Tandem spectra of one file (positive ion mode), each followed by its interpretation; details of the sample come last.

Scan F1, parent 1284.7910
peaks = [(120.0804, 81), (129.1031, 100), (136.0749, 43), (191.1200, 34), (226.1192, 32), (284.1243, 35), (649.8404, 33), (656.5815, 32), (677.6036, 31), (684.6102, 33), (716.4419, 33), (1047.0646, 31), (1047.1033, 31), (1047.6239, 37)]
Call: Fragments with one fitting formula: 129.1031 C6H13N2O+, 120.0804 C8H10N+. Often a marker: 120.0804 (phenylalanine immonium); isomers are possible. It comes off at 6.7 min.

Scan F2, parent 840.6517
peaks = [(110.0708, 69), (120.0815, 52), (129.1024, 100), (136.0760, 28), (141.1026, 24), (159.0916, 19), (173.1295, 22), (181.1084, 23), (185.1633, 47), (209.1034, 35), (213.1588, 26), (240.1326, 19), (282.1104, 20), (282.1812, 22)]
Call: Fragments with one fitting formula: 141.1026 C7H13N2O+, 120.0815 C8H10N+. Often a marker: 120.0815 (phenylalanine immonium); isomers are possible. It comes off at 6.8 min.

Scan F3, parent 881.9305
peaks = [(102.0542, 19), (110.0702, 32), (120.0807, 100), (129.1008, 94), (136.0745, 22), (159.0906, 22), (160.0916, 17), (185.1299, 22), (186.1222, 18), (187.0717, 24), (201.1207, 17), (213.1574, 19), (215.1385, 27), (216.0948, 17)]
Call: Fragments with one fitting formula: 120.0807 C8H10N+, 102.0542 C4H8NO2+. Often a marker: 120.0807 (phenylalanine immonium); isomers are possible. It comes off at 7.1 min.

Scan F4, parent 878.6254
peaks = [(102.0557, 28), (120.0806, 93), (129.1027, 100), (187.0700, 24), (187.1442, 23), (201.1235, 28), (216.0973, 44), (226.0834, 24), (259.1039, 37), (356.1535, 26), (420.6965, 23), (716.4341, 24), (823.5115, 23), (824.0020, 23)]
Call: Fragments with one fitting formula: 129.1027 C6H13N2O+, 120.0806 C8H10N+, 102.0557 C4H8NO2+. Often a marker: 120.0806 (phenylalanine immonium); isomers are possible. It comes off at 6.6 min.

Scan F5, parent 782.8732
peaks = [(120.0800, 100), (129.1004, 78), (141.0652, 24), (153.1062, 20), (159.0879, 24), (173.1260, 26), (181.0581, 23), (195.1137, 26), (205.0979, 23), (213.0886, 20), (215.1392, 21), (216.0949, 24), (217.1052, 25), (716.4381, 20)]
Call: Unknown. It comes off at 7.0 min.

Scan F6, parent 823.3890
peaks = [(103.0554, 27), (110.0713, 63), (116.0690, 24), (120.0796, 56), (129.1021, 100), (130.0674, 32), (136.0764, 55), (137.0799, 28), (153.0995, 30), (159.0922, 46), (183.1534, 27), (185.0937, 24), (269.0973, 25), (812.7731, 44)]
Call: Fragments with one fitting formula: 136.0764 C8H10NO+, 116.0690 C5H10NO2+. Often a marker: 136.0764 (tyrosine immonium); isomers are possible. It comes off at 6.8 min.

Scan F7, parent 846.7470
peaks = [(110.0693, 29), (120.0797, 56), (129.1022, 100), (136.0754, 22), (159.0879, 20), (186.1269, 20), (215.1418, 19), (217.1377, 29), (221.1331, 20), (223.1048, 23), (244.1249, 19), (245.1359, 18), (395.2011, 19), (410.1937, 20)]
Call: No annotation. It comes off at 6.6 min.

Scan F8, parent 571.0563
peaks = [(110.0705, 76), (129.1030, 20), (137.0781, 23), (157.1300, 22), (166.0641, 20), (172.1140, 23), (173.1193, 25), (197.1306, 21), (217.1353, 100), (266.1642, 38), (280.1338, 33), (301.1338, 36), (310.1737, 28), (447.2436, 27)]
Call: Fragments with one fitting formula: 129.1030 C6H13N2O+. It comes off at 6.2 min.

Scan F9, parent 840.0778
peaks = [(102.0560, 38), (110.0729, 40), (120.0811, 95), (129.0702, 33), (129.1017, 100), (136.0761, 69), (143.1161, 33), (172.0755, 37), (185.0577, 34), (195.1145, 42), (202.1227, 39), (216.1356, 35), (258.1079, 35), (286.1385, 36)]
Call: Fragments with one fitting formula: 136.0761 C8H10NO+, 129.0702 C10H9+, 120.0811 C8H10N+, 102.0560 C4H8NO2+. Often a marker: 136.0761 (tyrosine immonium), 120.0811 (phenylalanine immonium); isomers are possible. It comes off at 6.6 min.

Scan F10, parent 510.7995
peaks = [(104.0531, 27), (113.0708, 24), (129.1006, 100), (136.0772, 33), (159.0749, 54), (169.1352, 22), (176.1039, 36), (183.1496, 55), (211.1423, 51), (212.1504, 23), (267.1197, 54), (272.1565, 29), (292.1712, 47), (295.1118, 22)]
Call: Fragments with one fitting formula: 113.0708 C5H9N2O+. It comes off at 4.3 min.

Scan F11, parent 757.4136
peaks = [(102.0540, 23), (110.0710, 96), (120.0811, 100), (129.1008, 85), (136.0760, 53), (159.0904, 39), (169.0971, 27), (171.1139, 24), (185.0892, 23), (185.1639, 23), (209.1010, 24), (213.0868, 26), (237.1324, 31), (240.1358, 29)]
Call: Fragments with one fitting formula: 120.0811 C8H10N+, 102.0540 C4H8NO2+. Often a marker: 120.0811 (phenylalanine immonium); isomers are possible. It comes off at 6.8 min.

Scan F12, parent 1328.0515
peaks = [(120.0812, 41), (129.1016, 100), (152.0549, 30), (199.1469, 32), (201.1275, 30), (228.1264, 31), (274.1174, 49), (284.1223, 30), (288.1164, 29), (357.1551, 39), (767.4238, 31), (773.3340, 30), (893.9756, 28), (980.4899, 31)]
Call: Fragments with one fitting formula: 120.0812 C8H10N+. Often a marker: 120.0812 (phenylalanine immonium); isomers are possible. It comes off at 7.1 min.

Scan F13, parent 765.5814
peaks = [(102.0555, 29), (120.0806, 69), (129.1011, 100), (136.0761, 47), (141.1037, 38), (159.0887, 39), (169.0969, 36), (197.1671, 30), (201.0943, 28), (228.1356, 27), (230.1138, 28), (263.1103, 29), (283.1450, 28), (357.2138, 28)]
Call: Fragments with one fitting formula: 136.0761 C8H10NO+, 120.0806 C8H10N+, 102.0555 C4H8NO2+. Often a marker: 136.0761 (tyrosine immonium), 120.0806 (phenylalanine immonium); isomers are possible. It comes off at 6.7 min.

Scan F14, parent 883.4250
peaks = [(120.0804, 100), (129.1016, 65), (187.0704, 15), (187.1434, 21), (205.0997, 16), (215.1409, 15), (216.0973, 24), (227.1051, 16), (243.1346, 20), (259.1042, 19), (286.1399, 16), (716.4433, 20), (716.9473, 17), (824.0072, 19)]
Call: Fragments with one fitting formula: 120.0804 C8H10N+. Often a marker: 120.0804 (phenylalanine immonium); isomers are possible. It comes off at 6.7 min.

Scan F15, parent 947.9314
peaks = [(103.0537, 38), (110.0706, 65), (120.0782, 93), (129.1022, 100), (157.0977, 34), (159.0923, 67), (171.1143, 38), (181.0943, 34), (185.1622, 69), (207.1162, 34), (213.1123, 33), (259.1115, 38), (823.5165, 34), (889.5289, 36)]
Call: Fragments with one fitting formula: 103.0537 C8H7+. It comes off at 6.9 min.

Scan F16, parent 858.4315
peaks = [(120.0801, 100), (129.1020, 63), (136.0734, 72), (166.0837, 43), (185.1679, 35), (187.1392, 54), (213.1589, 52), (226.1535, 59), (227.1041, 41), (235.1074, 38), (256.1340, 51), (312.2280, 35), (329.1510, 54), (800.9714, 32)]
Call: Fragments with one fitting formula: 120.0801 C8H10N+. Often a marker: 120.0801 (phenylalanine immonium); isomers are possible. It comes off at 5.9 min.

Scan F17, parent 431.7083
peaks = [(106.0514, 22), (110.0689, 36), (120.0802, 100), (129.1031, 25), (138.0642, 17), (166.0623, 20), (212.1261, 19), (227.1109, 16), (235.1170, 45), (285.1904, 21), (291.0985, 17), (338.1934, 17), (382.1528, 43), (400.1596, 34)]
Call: Fragments with one fitting formula: 129.1031 C6H13N2O+, 120.0802 C8H10N+. Often a marker: 120.0802 (phenylalanine immonium); isomers are possible. It comes off at 4.5 min.

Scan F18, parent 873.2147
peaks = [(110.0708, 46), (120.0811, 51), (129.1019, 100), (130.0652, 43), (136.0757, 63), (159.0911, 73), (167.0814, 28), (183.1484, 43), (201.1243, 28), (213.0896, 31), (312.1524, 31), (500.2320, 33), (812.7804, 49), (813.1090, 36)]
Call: Fragments with one fitting formula: 130.0652 C9H8N+, 120.0811 C8H10N+. Often a marker: 130.0652 (indole methylene), 120.0811 (phenylalanine immonium); isomers are possible. It comes off at 6.7 min.

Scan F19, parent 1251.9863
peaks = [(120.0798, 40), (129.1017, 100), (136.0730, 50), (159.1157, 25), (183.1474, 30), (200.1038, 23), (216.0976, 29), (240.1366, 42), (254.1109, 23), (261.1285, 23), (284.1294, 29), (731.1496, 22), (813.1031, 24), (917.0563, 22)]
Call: No confident match or formula. It comes off at 6.8 min.

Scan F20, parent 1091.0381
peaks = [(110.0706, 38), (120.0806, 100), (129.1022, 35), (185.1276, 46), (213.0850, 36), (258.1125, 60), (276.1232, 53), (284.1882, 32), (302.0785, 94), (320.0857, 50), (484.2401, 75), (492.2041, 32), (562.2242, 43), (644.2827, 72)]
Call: Fragments with one fitting formula: 120.0806 C8H10N+. Often a marker: 120.0806 (phenylalanine immonium); isomers are possible. It comes off at 7.7 min.

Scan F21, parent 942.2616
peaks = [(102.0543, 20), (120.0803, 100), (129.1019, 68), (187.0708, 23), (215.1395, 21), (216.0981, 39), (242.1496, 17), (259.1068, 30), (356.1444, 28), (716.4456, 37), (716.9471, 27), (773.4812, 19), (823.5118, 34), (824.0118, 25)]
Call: Fragments with one fitting formula: 120.0803 C8H10N+, 102.0543 C4H8NO2+. Often a marker: 120.0803 (phenylalanine immonium); isomers are possible. It comes off at 6.7 min.

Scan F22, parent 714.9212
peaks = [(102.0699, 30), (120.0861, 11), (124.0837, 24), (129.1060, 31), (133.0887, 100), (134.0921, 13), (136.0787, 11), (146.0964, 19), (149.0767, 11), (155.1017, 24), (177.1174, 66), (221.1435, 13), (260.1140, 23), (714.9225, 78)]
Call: Fragments with one fitting formula: 146.0964 C10H12N+. It comes off at 5.3 min.

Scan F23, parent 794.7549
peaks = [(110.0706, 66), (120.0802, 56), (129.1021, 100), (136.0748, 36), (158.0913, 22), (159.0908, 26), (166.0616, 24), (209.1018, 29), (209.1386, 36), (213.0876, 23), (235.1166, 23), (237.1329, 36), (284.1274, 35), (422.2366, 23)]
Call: Fragments with one fitting formula: 120.0802 C8H10N+. Often a marker: 120.0802 (phenylalanine immonium); isomers are possible. It comes off at 6.9 min.

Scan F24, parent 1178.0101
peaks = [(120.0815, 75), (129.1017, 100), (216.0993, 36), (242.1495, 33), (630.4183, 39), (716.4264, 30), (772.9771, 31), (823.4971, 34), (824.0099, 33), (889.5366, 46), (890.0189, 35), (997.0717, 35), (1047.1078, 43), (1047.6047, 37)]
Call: Fragments with one fitting formula: 120.0815 C8H10N+. Often a marker: 120.0815 (phenylalanine immonium); isomers are possible. It comes off at 6.6 min.

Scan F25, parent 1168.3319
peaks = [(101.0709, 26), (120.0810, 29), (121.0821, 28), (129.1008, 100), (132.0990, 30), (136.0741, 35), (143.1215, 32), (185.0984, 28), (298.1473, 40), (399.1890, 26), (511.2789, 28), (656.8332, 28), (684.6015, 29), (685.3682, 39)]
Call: Fragments with one fitting formula: 120.0810 C8H10N+, 101.0709 C4H9N2O+. Often a marker: 120.0810 (phenylalanine immonium); isomers are possible. It comes off at 6.8 min.

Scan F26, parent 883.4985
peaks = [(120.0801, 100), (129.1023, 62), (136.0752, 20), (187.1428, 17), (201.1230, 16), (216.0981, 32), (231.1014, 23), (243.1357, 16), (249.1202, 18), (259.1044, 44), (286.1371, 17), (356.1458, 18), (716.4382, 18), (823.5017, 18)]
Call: Fragments with one fitting formula: 120.0801 C8H10N+. Often a marker: 120.0801 (phenylalanine immonium); isomers are possible. It comes off at 6.7 min.

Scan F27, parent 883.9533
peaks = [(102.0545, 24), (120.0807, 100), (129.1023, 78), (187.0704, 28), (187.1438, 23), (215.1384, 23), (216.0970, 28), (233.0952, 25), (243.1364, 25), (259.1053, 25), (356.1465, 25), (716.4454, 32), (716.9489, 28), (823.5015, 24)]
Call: Fragments with one fitting formula: 120.0807 C8H10N+, 102.0545 C4H8NO2+. Often a marker: 120.0807 (phenylalanine immonium); isomers are possible. It comes off at 6.6 min.

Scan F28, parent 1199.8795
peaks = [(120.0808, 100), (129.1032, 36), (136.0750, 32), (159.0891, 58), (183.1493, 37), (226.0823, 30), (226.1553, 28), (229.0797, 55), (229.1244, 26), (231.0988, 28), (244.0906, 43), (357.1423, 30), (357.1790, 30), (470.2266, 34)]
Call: Fragments with one fitting formula: 129.1032 C6H13N2O+, 120.0808 C8H10N+. Often a marker: 120.0808 (phenylalanine immonium); isomers are possible. It comes off at 7.1 min.

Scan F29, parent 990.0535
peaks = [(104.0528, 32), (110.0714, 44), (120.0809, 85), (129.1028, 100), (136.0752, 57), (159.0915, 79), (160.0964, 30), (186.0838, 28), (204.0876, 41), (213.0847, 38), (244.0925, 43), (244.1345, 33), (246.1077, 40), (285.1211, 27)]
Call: Fragments with one fitting formula: 129.1028 C6H13N2O+, 120.0809 C8H10N+. Often a marker: 120.0809 (phenylalanine immonium); isomers are possible. It comes off at 7.2 min.

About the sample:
Species: Homo sapiens
Mass spectrometer: maXis
Material: gastrointestinal mucosal biopsy or stool
Method: aqueous extract, maXis
Project: Human dataset
